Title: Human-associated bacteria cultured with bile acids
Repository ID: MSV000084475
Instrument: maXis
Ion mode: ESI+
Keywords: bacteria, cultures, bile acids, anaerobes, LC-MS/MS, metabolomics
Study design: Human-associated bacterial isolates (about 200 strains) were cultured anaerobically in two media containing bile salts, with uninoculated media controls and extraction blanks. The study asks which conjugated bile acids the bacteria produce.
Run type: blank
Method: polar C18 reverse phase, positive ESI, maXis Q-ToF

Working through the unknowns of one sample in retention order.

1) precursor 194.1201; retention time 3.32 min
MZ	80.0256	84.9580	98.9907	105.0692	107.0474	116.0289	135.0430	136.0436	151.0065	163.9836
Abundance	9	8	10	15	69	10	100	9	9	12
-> Unassigned.

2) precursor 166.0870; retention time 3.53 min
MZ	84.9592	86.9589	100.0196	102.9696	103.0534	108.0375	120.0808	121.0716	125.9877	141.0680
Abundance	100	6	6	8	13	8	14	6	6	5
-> Ion C9H12NO2+, likely [M+H]+ of C9H11NO2; structure open. Some main peaks are unassigned, so the spectrum may be mixed.

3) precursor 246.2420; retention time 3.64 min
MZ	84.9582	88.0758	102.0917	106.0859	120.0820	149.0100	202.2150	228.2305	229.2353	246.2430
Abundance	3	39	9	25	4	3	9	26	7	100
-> Ion formula C14H32NO2+; adduct and structure open. This scan alone may not settle the call. Estimated probability 0.96.

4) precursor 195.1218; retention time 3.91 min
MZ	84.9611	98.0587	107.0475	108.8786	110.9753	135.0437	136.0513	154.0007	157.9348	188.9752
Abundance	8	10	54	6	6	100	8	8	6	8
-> Best ion formula, uncertain: C11H16NO2+. What was isolated is the M+1 isotope of that ion. Estimated probability 0.75.

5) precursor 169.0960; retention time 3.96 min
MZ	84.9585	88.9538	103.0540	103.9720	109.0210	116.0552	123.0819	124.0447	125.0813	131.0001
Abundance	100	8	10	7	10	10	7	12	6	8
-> Low-mass fragments fit 125.0813 C5H9N4+.

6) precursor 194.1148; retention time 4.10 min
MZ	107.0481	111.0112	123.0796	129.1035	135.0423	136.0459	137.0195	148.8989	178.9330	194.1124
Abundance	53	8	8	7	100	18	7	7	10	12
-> Mass differences fit C3H9N to 135.0423.

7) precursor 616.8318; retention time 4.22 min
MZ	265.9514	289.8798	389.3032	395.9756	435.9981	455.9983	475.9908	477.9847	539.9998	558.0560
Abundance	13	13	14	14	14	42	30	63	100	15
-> Reads as inorganic or metal-containing ion. Estimated probability 0.65.

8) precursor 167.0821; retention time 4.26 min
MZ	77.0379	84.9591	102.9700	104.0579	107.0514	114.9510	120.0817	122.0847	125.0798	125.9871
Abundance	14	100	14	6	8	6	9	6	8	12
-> Low-mass fragments fit 120.0817 C8H10N+, 77.0379 C6H5+.

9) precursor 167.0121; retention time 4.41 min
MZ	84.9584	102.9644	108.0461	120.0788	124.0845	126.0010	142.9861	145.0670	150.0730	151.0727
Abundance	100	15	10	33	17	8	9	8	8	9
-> Reads as inorganic or metal-containing ion. This scan alone may not settle the call. Estimated probability 0.65.

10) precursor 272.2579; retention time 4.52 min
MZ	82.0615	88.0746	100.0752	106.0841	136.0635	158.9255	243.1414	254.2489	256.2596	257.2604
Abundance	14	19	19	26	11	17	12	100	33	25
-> Ion C16H34NO2+, likely [M+H]+ of C16H33NO2; structure open.

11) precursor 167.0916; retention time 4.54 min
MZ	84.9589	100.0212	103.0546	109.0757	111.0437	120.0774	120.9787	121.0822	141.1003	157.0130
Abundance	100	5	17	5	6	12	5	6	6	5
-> Low-mass fragments fit 109.0757 C6H9N2+.

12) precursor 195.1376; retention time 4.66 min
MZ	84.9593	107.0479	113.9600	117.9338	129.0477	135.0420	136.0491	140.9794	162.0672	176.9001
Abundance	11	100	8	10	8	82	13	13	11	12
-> Best ion formula, uncertain: C12H19O2+. This scan alone may not settle the call. Some main peaks are unassigned, so the spectrum may be mixed.

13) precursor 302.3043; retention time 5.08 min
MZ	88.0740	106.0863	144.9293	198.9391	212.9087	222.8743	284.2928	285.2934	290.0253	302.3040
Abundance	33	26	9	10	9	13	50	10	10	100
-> Ion formula C18H40NO2+; adduct and structure open. This scan alone may not settle the call.

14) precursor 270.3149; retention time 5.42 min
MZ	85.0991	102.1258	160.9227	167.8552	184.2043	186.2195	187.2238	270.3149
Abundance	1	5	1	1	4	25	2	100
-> Ion formula C18H40N+; adduct and structure open. This scan alone may not settle the call.

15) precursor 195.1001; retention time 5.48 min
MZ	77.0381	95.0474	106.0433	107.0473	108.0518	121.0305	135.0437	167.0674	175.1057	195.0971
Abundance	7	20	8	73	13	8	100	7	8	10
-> Best ion formula, uncertain: C9H16NaO3+. This scan alone may not settle the call. Some main peaks are unassigned, so the spectrum may be mixed.

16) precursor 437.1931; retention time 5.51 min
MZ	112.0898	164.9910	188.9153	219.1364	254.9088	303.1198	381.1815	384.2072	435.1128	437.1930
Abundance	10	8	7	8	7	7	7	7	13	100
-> Best ion formula, uncertain: C24H30NaO6+.

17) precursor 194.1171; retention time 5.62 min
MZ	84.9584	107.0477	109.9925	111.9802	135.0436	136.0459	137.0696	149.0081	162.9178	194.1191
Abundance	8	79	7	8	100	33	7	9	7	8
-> Ion formula C11H16NO2+; adduct and structure open. This scan alone may not settle the call.

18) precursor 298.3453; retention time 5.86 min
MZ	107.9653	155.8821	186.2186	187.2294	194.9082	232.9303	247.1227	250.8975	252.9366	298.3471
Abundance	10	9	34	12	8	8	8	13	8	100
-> Ion formula C20H44N+; adduct and structure open. This scan alone may not settle the call.

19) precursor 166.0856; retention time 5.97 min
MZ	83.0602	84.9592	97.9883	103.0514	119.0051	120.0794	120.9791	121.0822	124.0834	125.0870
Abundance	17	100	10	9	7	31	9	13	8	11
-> Best ion formula, uncertain: C9H12NO2+. This scan alone may not settle the call. Some main peaks are unassigned, so the spectrum may be mixed.

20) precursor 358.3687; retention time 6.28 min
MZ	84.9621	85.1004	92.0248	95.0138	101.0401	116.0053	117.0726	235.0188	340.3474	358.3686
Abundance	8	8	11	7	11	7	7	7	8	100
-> Ion formula C22H48NO2+; adduct and structure open. This scan alone may not settle the call.

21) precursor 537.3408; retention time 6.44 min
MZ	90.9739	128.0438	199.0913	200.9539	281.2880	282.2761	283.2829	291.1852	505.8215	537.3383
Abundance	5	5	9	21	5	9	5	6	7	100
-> Best ion formula, uncertain: C28H50NaO8+. This scan alone may not settle the call.

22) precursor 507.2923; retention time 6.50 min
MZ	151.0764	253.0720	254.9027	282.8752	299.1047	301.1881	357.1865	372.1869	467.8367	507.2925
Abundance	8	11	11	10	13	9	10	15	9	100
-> Best ion formula, uncertain: C26H44NaO8+. This scan alone may not settle the call.

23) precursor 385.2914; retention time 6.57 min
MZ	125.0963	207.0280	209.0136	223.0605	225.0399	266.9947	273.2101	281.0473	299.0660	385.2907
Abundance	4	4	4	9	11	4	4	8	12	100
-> Reads as siloxane background ion. This scan alone may not settle the call. Estimated probability 0.91.

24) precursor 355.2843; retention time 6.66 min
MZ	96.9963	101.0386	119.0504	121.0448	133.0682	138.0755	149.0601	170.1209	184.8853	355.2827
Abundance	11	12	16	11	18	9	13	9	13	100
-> Best ion formula, uncertain: C21H39O4+. This scan alone may not settle the call.

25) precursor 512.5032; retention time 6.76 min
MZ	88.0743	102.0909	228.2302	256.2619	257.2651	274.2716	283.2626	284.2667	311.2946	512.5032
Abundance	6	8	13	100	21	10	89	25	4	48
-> Ion formula C32H66NO3+; adduct and structure open. This scan alone may not settle the call.

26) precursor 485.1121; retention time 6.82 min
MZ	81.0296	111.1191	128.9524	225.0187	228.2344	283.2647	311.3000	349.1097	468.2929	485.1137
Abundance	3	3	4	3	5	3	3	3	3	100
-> Best ion formula, uncertain: C23H21F3N2NaO3S+. Another ion of the same compound would help confirm this.

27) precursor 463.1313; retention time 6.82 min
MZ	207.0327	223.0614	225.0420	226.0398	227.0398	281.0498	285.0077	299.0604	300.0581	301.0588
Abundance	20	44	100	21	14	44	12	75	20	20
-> Unassigned.

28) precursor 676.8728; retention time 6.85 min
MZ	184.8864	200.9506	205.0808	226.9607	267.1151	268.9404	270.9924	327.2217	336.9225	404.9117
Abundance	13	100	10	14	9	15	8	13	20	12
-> Reads as inorganic or metal-containing ion. This scan alone may not settle the call. Estimated probability 0.78.

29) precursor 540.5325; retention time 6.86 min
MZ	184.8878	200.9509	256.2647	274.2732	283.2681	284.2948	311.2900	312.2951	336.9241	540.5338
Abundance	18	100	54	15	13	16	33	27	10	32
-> Best ion formula, uncertain: C34H70NO3+. This scan alone may not settle the call. Some main peaks are unassigned, so the spectrum may be mixed.

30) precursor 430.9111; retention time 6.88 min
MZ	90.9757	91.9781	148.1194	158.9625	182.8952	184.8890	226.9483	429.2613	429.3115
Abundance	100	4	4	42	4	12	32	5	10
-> Probably not a sample metabolite as such: salt cluster ion, C6H6O12Na7+. Estimated probability 0.84.
